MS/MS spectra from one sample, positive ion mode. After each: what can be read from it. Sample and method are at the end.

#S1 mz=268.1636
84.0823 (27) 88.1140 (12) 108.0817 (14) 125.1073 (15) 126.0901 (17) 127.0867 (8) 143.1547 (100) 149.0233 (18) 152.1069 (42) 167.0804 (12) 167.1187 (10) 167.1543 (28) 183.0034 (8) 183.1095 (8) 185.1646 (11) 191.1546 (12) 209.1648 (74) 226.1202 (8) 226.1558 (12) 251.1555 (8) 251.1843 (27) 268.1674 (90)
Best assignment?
Fragments with one fitting formula: 167.1543 C10H19N2+, 143.1547 C8H19N2+, 125.1073 C7H13N2+. Retention 17.4 min.

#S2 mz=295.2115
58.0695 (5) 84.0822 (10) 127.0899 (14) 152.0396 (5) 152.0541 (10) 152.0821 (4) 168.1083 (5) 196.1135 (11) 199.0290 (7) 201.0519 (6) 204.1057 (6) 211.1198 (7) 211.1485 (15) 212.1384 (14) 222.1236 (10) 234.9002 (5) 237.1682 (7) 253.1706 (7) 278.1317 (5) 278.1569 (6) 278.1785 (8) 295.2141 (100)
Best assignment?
Unknown. Retention 18.4 min.

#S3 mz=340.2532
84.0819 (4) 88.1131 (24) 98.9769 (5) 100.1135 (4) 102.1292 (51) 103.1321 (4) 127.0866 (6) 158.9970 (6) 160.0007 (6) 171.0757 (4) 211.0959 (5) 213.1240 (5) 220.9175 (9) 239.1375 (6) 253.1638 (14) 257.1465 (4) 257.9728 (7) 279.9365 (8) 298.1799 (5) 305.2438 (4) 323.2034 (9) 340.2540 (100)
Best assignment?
Fragments with one fitting formula: 88.1131 C5H14N+, 84.0819 C5H10N+. Retention 17.8 min.

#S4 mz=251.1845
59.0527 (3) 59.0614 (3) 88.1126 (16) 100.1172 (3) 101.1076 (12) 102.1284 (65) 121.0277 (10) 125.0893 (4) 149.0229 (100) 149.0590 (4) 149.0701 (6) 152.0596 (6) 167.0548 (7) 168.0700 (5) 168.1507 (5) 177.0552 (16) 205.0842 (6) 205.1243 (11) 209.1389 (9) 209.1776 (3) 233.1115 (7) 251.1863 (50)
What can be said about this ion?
Fragments with one fitting formula: 102.1284 C6H16N+, 101.1076 C5H13N2+, 88.1126 C5H14N+. Retention 17.9 min.

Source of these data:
Source: Homo sapiens
Study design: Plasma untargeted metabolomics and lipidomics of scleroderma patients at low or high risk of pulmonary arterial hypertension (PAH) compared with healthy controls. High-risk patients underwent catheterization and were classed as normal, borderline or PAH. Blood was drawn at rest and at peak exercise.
Material: plasma
Treatment: rest
Clinical group: scleroderma with PAH
Method: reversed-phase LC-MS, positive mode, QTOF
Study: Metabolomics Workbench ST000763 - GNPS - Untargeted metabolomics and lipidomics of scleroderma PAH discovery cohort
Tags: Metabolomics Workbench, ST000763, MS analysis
